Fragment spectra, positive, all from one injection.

{"Title": 1, "Precursor": 518.2013, "ChargeState": "1+", "masses": [243.065,198.112,261.075,244.068,303.085,217.085,235.096], "heights": [100.0,18.7,12.9,7.9,6.8,5.5,3.2], "assignment": ["C14H11O4+","C10H16NO3+","C14H13O5+","","C16H15O6+","C13H13O3+",""]}
Interpretation: Best ion formula, uncertain: C26H32NO10+. This ion alone may not settle the call. Eluted at 4.2 min.

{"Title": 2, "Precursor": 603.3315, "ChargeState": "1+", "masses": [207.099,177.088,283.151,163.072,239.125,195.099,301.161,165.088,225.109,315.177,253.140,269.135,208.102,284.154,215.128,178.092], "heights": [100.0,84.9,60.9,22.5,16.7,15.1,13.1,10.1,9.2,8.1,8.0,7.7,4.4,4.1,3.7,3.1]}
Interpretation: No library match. Formula: undetermined. Eluted at 4.3 min.

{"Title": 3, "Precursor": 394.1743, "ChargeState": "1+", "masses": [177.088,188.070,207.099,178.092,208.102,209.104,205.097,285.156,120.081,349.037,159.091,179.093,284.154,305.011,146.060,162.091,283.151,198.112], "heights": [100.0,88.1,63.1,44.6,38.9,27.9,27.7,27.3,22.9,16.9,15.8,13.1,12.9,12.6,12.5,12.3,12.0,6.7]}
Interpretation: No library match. Formula: undetermined. By mass alone: 159.091 C10H11N2+, 120.081 C8H10N+. Possible markers: 159.091 (tryptophan immonium), 120.081 (phenylalanine immonium). Eluted at 4.4 min.

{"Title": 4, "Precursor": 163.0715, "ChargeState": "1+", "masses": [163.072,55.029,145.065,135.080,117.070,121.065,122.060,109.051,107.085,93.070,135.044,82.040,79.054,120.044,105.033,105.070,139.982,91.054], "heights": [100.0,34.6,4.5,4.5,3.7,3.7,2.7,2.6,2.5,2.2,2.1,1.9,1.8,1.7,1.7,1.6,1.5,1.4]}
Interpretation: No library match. Formula candidates: C5H11N2O4+ 0.27. By mass alone: 109.051 C4H5N4+, 107.085 C8H11+, 93.070 C7H9+, 82.040 C3H4N3+, 79.054 C6H7+, 55.029 C2H3N2+. Eluted at 4.3 min.

{"Title": 5, "Precursor": 470.2141, "ChargeState": "1+", "masses": [470.214,426.188,427.191,114.091,142.086,111.080,237.075,193.049,97.065,238.079,121.101,81.070,453.267,72.081,141.102,241.122,251.106,95.085], "heights": [100.0,51.6,6.8,5.1,3.6,3.2,3.2,3.0,2.5,2.5,1.9,1.8,1.8,1.7,1.7,1.6,1.6,1.6], "assignment": ["precursor","C22H29NNaO6+","","C6H12NO+","C7H12NO2+","C7H11O+","C12H13O5+","C10H9O4+","C6H9O+","","","","","","","","",""]}
Interpretation: Best ion formula, uncertain: C24H33NNaO7+. This scan alone may not settle the call. Eluted at 4.3 min.

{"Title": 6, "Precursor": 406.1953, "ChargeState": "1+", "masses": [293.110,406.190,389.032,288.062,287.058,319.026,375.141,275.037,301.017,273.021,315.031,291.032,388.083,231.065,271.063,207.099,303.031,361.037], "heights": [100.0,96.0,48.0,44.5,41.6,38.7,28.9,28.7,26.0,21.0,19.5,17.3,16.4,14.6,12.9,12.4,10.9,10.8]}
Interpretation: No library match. Formula: undetermined. Eluted at 4.2 min.

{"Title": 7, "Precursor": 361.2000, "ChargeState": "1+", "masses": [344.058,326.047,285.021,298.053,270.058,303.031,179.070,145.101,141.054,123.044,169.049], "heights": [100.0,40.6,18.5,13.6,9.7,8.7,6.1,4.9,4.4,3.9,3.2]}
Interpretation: The ion is C21H29O5+. This scan alone may not settle the call. Some main peaks are unassigned, so the spectrum may be mixed. Eluted at 4.3 min.

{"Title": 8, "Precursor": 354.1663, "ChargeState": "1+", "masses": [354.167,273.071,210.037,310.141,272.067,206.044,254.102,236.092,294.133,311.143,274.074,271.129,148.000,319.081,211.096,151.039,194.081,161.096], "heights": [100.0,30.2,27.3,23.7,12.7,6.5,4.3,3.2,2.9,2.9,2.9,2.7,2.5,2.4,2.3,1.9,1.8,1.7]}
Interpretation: Likely formula C19H25NO4 ([M+Na]+, ion C19H25NNaO4+). Eluted at 4.2 min.

{"Title": 9, "Precursor": 345.1873, "ChargeState": "1+", "masses": [177.088,207.099,163.072,239.125,269.135,178.092,253.141], "heights": [100.0,57.4,52.6,8.8,4.4,3.7,3.5], "assignment": ["C7H9N6+","","C6H7N6+","C9H15N6O2+","C10H17N6O3+","",""]}
Interpretation: Best ion formula, uncertain: C13H25N6O5+. This ion alone may not settle the call. Eluted at 4.3 min.

{"Title": 10, "Precursor": 177.0882, "ChargeState": "1+", "masses": [177.088,69.045,96.055,123.066,148.061,82.040,160.039,150.077,55.029,136.062,94.040,84.055,121.051,119.049,80.024,56.050,110.035,57.045], "heights": [100.0,18.4,13.0,3.9,3.3,2.2,2.1,2.1,1.9,1.5,1.4,1.3,1.0,1.0,1.0,0.9,0.9,0.8], "assignment": ["precursor","C3H5N2+","C4H6N3+","C5H7N4+","C6H6N5+","C3H4N3+","","C6H8N5+","C2H3N2+","C5H6N5+","C4H4N3+","C3H6N3+","C5H5N4+","","C3H2N3+","C3H6N+","","C2H5N2+"]}
Interpretation: Likely formula C7H8N6 ([M+H]+, ion C7H9N6+). Eluted at 4.3 min.

{"Title": 11, "Precursor": 624.1155, "ChargeState": "1+", "masses": [289.070,288.062,319.026,303.031,321.042,287.055,290.073,275.035,291.032,271.060], "heights": [100.0,30.0,23.0,17.0,15.6,9.3,7.2,5.0,5.0,4.2], "assignment": ["C15H13O6+","C15H12O6+•","C15H11O6S+","C15H11O5S+","C15H13O6S+","C15H11O6+","","","C14H11O5S+","C15H11O5+"]}
Interpretation: Likely formula C30H22O12S ([M+NH4]+, ion C30H26NO12S+). Eluted at 4.3 min.

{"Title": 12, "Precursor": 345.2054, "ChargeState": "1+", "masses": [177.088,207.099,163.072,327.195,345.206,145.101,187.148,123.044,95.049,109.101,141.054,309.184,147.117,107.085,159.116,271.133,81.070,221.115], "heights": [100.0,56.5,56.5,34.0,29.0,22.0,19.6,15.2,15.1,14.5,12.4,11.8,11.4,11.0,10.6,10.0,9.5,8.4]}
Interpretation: The ion is C21H29O4+. Eluted at 4.3 min.

{"Title": 13, "Precursor": 385.1974, "ChargeState": "1+", "masses": [385.198,245.151,137.057,246.154,255.076,163.036,196.169,227.140,348.253,210.148,153.054,86.096,225.124,367.187,95.049,343.161,62.060,147.117], "heights": [100.0,47.2,5.2,4.3,4.2,3.3,3.0,2.6,2.4,2.3,2.3,2.3,2.0,2.0,2.0,1.7,1.7,1.6], "assignment": ["precursor","C14H22NaO2+","C6H10NaO2+","","","C7H8NaO3+","","C14H20NaO+","","","C8H9O3+","","C14H18NaO+","C21H28NaO4+","C6H7O+","","",""]}
Interpretation: Likely formula C21H30O5 ([M+Na]+, ion C21H30NaO5+). Eluted at 4.3 min.

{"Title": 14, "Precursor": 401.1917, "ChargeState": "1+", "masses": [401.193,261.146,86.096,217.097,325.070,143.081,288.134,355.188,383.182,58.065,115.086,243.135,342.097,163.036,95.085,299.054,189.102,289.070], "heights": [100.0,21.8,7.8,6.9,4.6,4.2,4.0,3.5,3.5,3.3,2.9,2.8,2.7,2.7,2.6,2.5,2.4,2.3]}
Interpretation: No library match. Formula candidates: C19H25N6O4+ 0.09. Mass differences fit H2O to 383.182, CH2O2 to 355.188. By mass alone: 143.081 C6H11N2O2+, 115.086 C5H11N2O+, 95.085 C7H11+, 86.096 C5H12N+, 58.065 C3H8N+. Possible markers: 86.096 (leucine or isoleucine immonium). Eluted at 4.3 min.

{"Title": 15, "Precursor": 629.0711, "ChargeState": "1+", "masses": [310.044,311.051,309.036,629.071,313.013,355.024,341.008,297.018,293.042,337.013,265.047,315.031,611.060], "heights": [100.0,36.8,25.2,19.7,18.4,13.4,9.5,7.3,6.9,5.6,4.9,3.4,3.4], "assignment": ["","","","precursor","","","","","","","C14H10NaO4+","",""]}
Interpretation: Best ion formula, uncertain: C30H22NaO12S+. Eluted at 4.3 min.

{"Title": 16, "Precursor": 402.1538, "ChargeState": "1+", "masses": [402.153,86.096,299.054,362.069,289.070,257.044,316.063,317.065,360.143,274.053,344.058,383.182,191.070,261.146,233.080,247.060,275.055,358.164], "heights": [100.0,35.7,28.8,25.2,22.8,19.7,17.6,17.5,15.7,11.6,11.3,10.7,8.7,8.3,6.7,6.4,5.9,5.3], "assignment": ["precursor","C5H12N+","C16H11O6+","","C15H13O6+","C14H9O5+","","C16H13O7+","C19H22NO6+","","","","C11H11O3+","","C13H13O4+","C13H11O5+","C14H11O6+","C20H24NO5+"]}
Interpretation: Best ion formula, uncertain: C21H24NO7+. Eluted at 4.3 min.

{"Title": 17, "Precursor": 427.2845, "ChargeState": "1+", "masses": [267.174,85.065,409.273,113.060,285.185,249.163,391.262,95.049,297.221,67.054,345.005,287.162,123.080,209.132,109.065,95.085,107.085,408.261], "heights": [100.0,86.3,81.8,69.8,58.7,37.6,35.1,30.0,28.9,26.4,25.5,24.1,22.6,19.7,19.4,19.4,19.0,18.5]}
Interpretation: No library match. Formula candidates: C27H39O4+ 0.83. Under C27H39O4+: fragments: 409.273 C27H37O3+, 391.262 C27H35O2+, 297.221 C21H29O+, 285.185 C19H25O2+, 267.174 C19H23O+, 249.163 C19H21+, 209.132 C16H17+, 123.080 C8H11O+, 113.060 C6H9O2+, 109.065 C7H9O+, 107.085 C8H11+, 95.085 C7H11+, 95.049 C6H7O+, 85.065 C5H9O+, 67.054 C5H7+. Eluted at 4.3 min.

{"Title": 18, "Precursor": 377.1948, "ChargeState": "1+", "masses": [177.088,207.099,359.184,342.042,341.174,360.181,123.044,163.072,313.179,323.164,295.169,241.122,267.174,283.152,360.053,219.137,145.101,95.085], "heights": [100.0,96.0,78.6,76.8,58.7,46.4,45.8,44.7,36.5,33.1,31.0,29.2,26.6,26.0,25.2,22.4,21.3,20.5], "assignment": ["","","C21H27O5+","","C21H25O4+","","C7H7O2+","","C20H25O3+","C21H23O3+","C20H23O2+","C16H17O2+","C19H23O+","","","C14H19O2+","C11H13+","C7H11+"]}
Interpretation: Likely formula C21H28O6 ([M+H]+, ion C21H29O6+). This scan alone may not settle the call. Eluted at 4.3 min.

{"Title": 19, "Precursor": 366.1539, "ChargeState": "1+", "masses": [243.065,334.212,329.210,109.101,141.054,249.148,81.070,221.117,123.044,347.221,231.137,177.091,95.049,121.101,189.164,95.085,107.085,119.085], "heights": [100.0,41.0,39.4,36.2,34.1,33.9,31.6,30.7,30.4,27.0,24.4,22.5,21.5,21.3,20.1,19.0,18.1,16.6], "assignment": ["","","","C8H13+","C7H9O3+","C15H21O3+","C6H9+","C13H17O3+","C7H7O2+","","C15H19O2+","C11H13O2+","C6H7O+","","C14H21+","C7H11+","C8H11+","C9H11+"]}
Interpretation: Best ion formula, uncertain: C18H24NO7+. Eluted at 4.3 min.

{"Title": 20, "Precursor": 445.0693, "ChargeState": "1+", "masses": [445.069,427.059,427.283,370.037,381.053,342.042,409.272,428.062,298.051,426.271,326.046,408.260,282.076,399.063,86.096,314.046,267.174,313.070], "heights": [100.0,69.6,34.7,26.2,20.2,16.0,13.0,12.1,11.8,7.5,7.3,7.3,6.2,6.1,6.0,5.9,5.1,5.0], "assignment": ["precursor","C20H15N2O7S+","","C18H12NO6S+","C19H13N2O5S+","C17H12NO5S+","","","","","","","C16H12NO4+","C19H15N2O6S+","","","","C17H13O6+"]}
Interpretation: Best ion formula, uncertain: C20H17N2O8S+. Eluted at 4.3 min.

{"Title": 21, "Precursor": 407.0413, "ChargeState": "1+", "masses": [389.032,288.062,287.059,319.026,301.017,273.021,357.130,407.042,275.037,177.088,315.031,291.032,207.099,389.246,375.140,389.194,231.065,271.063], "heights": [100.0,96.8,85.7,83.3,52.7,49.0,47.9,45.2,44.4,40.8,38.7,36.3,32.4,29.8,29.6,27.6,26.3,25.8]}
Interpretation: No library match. Formula: undetermined. Mass differences fit H2O to 389.032. Eluted at 4.3 min.

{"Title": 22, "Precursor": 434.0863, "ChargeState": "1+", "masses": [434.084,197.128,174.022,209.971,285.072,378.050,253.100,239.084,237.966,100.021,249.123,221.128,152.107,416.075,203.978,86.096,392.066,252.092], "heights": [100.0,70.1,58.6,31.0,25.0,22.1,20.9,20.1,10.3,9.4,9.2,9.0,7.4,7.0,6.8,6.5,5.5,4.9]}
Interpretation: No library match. Formula: undetermined. Mass differences fit H2O to 416.075. By mass alone: 152.107 C9H14NO+, 86.096 C5H12N+. Eluted at 4.2 min.

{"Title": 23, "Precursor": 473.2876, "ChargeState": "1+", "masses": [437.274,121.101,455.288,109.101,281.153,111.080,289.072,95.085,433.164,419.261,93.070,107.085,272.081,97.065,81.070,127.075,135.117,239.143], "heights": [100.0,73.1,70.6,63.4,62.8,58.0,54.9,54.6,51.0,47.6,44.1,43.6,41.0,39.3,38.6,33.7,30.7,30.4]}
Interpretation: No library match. Formula: undetermined. By mass alone: 135.117 C10H15+, 127.075 C7H11O2+, 111.080 C7H11O+, 109.101 C8H13+, 107.085 C8H11+, 97.065 C6H9O+, 95.085 C7H11+, 93.070 C7H9+, 81.070 C6H9+. Eluted at 4.3 min.

{"Title": 24, "Precursor": 499.2516, "ChargeState": "1+", "masses": [338.168,499.253,225.084,207.074,140.032,339.171], "heights": [100.0,39.0,32.3,15.1,12.1,9.1], "assignment": ["C14H25N3NaO5+","precursor","C8H14N2NaO4+","C8H12N2NaO3+","C4H7NNaO3+",""]}
Interpretation: Best ion formula, uncertain: C24H36N4NaO6+. Eluted at 4.3 min.

{"Title": 25, "Precursor": 363.2159, "ChargeState": "1+", "masses": [163.072,207.099,177.088,327.195,187.148,345.206,147.117,145.101,95.049,363.217,123.044,269.133,141.054,121.101,159.117,109.101,119.085,309.184], "heights": [100.0,80.2,78.0,53.4,42.8,39.9,38.8,38.2,36.2,35.4,33.5,32.4,31.1,28.0,26.5,25.0,24.0,22.9], "assignment": ["","","","C21H27O3+","C14H19+","C21H29O4+","C11H15+","C11H13+","C6H7O+","precursor","C7H7O2+","","C7H9O3+","","C12H15+","C8H13+","C9H11+","C21H25O2+"]}
Interpretation: Likely formula C21H30O5 ([M+H]+, ion C21H31O5+). Eluted at 4.2 min.

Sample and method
Species: Alternaria
Mass spectrometer: Q Exactive
Time: 3 weeks
Material: fungal culture extract
Extract: ethyl acetate
Method: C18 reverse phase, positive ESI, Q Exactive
Project: Chemical and Genetic Fungal Diversity
Tags: LCMS, ALTERNARIA
Accession: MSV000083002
